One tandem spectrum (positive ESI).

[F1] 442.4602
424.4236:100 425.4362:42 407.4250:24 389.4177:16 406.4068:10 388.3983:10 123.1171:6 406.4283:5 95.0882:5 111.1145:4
Tentative formulas, best first: C28H60NO2+ 0.77. The first would be C28H59NO2 as [M+H]+. If C28H60NO2+: peaks explained: 425.4362 C28H57O2+, 407.4250 C28H55O+, 123.1171 C9H15+. Elutes at 4.9 min.

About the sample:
Species: Aedes albopictus
Treatment: long day photoperiod (16h light:8h dark), non-diapause
Material: eggs
Method: QTOF positive mode
Time: 11 days post-oviposition
Data set: Metabolomics Workbench ST000722 - GNPS - Metabolomics of Diapause in Aedes albopictus
Keywords: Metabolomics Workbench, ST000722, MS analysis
